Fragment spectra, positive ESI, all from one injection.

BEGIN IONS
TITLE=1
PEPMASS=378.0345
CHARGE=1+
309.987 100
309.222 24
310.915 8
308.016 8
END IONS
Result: Reads as inorganic or metal-containing ion. This scan alone may not settle the call. Retention 2349 s. CE 35.

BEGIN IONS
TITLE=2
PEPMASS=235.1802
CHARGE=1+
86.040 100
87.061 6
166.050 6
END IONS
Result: Best ion formula, uncertain: C14H23N2O+. Much of the strong signal is not assigned to this ion. Retention 2352 s. CE 35.

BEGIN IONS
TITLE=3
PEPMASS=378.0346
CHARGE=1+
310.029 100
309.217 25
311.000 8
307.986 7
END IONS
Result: Reads as inorganic or metal-containing ion. This scan alone may not settle the call. Retention 2353 s. CE 35.

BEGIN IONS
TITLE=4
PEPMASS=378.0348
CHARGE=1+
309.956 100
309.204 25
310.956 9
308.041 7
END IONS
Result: Reads as inorganic or metal-containing ion. Retention 2354 s. CE 35.

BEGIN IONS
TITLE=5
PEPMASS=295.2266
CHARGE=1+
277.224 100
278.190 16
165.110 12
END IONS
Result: Composition C18H31O3+; not identified further. This scan alone may not settle the call. Much of the strong signal is not assigned to this ion. Retention 2355 s. CE 35.

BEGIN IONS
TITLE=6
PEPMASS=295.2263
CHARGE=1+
277.219 100 C18H29O2+ (loss of H2O)
278.241 14
165.111 13
END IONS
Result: Composition C18H31O3+; not identified further. This scan alone may not settle the call. Retention 2356 s. CE 35.

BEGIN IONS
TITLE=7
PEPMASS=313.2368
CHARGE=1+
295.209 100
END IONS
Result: Composition C18H33O4+; not identified further. Another ion of the same compound would help confirm this. Much of the strong signal is not assigned to this ion. Retention 2357 s. CE 35.

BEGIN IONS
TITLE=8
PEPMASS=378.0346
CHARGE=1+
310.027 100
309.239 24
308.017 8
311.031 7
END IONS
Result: Reads as inorganic or metal-containing ion. This scan alone may not settle the call. Retention 2359 s. CE 35.

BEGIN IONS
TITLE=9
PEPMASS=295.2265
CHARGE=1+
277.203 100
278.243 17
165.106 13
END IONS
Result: Best ion formula, uncertain: C18H31O3+. Another ion of the same compound would help confirm this. Much of the strong signal is not assigned to this ion. Retention 2360 s. CE 35.

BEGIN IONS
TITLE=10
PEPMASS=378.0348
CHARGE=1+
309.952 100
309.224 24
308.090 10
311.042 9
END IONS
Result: Reads as inorganic or metal-containing ion. This scan alone may not settle the call. Retention 2361 s. CE 35.

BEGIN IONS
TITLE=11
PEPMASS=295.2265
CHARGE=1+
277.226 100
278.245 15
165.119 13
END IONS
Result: Best ion formula, uncertain: C18H31O3+. Another ion of the same compound would help confirm this. Much of the strong signal is not assigned to this ion. Retention 2362 s. CE 35.

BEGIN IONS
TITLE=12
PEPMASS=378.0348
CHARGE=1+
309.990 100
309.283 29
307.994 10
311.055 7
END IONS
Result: Reads as inorganic or metal-containing ion. This scan alone may not settle the call. Retention 2362 s. CE 35.

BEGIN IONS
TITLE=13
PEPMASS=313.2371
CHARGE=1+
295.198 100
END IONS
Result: Best ion formula, uncertain: C18H33O4+. This scan alone may not settle the call. Much of the strong signal is not assigned to this ion. Retention 2363 s. CE 35.

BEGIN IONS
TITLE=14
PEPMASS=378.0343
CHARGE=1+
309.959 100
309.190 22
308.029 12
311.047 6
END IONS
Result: Reads as inorganic or metal-containing ion. This scan alone may not settle the call. Retention 2364 s. CE 35.

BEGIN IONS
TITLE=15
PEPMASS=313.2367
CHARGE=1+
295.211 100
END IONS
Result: Best ion formula, uncertain: C18H33O4+. This scan alone may not settle the call. Much of the strong signal is not assigned to this ion. Retention 2365 s. CE 35.

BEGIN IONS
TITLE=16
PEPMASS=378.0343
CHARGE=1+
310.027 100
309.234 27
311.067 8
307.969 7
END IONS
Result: Reads as inorganic or metal-containing ion. This scan alone may not settle the call. Retention 2366 s. CE 35.

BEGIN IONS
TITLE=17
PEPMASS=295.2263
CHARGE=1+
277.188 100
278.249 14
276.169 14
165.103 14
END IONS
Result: Best ion formula, uncertain: C18H31O3+. Another ion of the same compound would help confirm this. Much of the strong signal is not assigned to this ion. Retention 2367 s. CE 35.

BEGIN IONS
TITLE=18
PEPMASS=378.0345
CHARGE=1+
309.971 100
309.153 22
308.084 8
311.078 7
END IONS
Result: Reads as inorganic or metal-containing ion. This scan alone may not settle the call. Retention 2368 s. CE 35.

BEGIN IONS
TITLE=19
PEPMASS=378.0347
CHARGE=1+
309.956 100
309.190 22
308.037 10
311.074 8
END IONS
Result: Reads as inorganic or metal-containing ion. This scan alone may not settle the call. Retention 2369 s. CE 35.

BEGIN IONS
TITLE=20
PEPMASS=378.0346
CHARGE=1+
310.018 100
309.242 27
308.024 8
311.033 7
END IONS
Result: Reads as inorganic or metal-containing ion. This scan alone may not settle the call. Retention 2371 s. CE 35.

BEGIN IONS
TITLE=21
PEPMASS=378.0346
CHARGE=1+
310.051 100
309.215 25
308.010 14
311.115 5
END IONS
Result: Reads as inorganic or metal-containing ion. This scan alone may not settle the call. Retention 2373 s. CE 35.

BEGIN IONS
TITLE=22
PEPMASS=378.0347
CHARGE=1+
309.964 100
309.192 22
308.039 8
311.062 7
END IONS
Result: Reads as inorganic or metal-containing ion. This scan alone may not settle the call. Retention 2376 s. CE 35.

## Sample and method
Listed for the study as a whole: Jatropha curcas, blank sample
Acquired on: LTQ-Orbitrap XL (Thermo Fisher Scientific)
Sample: organism: Jatropha curcas; tissue: fruit; isolate: KDRI2022_SE15_JC0001; dev stage: stage 1 (female flower-buds)
Study: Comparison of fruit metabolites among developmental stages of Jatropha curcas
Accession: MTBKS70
